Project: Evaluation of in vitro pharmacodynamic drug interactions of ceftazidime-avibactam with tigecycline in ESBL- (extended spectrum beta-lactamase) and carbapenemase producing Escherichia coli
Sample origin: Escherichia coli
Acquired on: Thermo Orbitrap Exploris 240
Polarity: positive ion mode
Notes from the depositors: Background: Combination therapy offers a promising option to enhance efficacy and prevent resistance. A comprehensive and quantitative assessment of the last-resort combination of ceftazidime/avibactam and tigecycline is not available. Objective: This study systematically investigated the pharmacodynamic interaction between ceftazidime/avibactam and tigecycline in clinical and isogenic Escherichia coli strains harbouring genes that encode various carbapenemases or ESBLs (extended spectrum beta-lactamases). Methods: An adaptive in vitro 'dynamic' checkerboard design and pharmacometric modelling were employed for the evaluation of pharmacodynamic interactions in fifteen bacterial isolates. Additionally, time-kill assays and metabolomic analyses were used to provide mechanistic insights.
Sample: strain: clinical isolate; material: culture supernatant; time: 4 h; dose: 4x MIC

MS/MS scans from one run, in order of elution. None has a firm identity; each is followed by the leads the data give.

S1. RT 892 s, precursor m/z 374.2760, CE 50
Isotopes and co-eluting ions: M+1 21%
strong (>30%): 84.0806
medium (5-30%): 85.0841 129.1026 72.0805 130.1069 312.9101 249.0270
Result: Best ion formula, uncertain: C17H36N5O4+.
Fragment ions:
72.0805 C4H10N+
84.0806 C5H10N+
129.1026 C6H13N2O+

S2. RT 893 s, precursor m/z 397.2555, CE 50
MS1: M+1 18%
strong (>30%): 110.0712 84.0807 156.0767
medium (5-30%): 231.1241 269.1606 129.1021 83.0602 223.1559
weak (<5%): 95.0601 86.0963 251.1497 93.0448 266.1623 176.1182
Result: [M+H]+ of C18H32N6O4; a weak lead is CC(C)CC(NC(=O)C(Cc1cnc[nH]1)NC(=O)C(N)CCCCN)C(=O)O or something close to it. Likely class: Polypeptides.
Fragment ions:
83.0602 C4H7N2+
84.0807 C5H10N+
95.0601 C5H7N2+
110.0712 C5H8N3+
129.1021 C6H13N2O+
156.0767 C6H10N3O2+
223.1559 C11H19N4O+
269.1606 C12H21N4O3+

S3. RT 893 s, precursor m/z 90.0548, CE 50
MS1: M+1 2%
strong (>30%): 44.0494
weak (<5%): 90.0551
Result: Likely formula C3H7NO2 ([M+H]+, ion C3H8NO2+).
Possible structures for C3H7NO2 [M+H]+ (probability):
36% Sarcosine, CNCC(=O)O
64% none of these
Fragment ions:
44.0494 C2H6N+ (CH2O2 lost)
90.0551 C3H8NO2+ (precursor)

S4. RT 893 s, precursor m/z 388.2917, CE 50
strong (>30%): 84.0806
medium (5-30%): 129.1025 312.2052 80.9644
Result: Best ion formula, uncertain: C18H38N5O4+. This scan alone may not settle the call.
Fragment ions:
84.0806 C5H10N+
129.1025 C6H13N2O+

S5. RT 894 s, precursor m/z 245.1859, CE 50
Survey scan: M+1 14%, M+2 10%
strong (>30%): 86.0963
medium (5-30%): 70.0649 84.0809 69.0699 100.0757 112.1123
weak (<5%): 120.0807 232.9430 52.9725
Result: [M+H]+ of C12H24N2O3; a weak lead is H-Leu-Ile-OH, CCC(C)C(NC(=O)C(N)CC(C)C)C(=O)O or something close to it.
Fragment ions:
69.0699 C5H9+
70.0649 C4H8N+
84.0809 C5H10N+
86.0963 C5H12N+
100.0757 C5H10NO+
112.1123 C7H14N+
120.0807 C8H10N+

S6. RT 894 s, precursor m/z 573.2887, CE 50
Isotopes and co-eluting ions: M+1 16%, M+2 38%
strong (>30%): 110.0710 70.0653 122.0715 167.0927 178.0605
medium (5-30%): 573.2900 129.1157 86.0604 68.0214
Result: Best ion formula, uncertain: C25H37N10O6+. This scan alone may not settle the call.
Fragment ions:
70.0653 C4H8N+
86.0604 C4H8NO+
110.0710 C5H8N3+
122.0715 C6H8N3+
167.0927 C7H11N4O+
178.0605 C8H8N3O2+
573.2900 C25H37N10O6+ (precursor)

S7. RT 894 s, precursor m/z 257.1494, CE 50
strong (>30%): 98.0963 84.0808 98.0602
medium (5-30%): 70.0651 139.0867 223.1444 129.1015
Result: Likely formula C12H20N2O4 ([M+H]+, ion C12H21N2O4+). The spectrum may be mixed.
Possible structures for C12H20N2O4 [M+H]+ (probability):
10% CCC(C)C(NC(=O)CN1CCCC1=O)C(=O)O
6% CC(C)CC(NC(=O)C1CCCN1C=O)C(=O)O (in silico)
5% CCC(C)C(NC(=O)C1CCCN1C=O)C(=O)O (in silico)
3% CC(C)CC(NC(=O)CN1CCCC1=O)C(=O)O
76% none of these
Fragment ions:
70.0651 C4H8N+
84.0808 C5H10N+
98.0602 C5H8NO+
98.0963 C6H12N+
129.1015 C6H13N2O+
139.0867 C7H11N2O+

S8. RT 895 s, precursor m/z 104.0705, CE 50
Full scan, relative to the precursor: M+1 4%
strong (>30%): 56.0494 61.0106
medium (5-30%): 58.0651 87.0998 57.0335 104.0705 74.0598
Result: Likely formula C4H9NO2 ([M+H]+, ion C4H10NO2+).
Possible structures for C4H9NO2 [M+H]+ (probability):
11% (3-aminooxetan-3-yl)methanol, NC1(CO)COC1
89% none of these
Fragment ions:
56.0494 C3H6N+ (CH4O2 lost)
57.0335 C3H5O+ (CH5NO lost)
58.0651 C3H8N+ (CH2O2 lost)
74.0598 C3H8NO+ (CH2O lost)
104.0705 C4H10NO2+ (precursor)
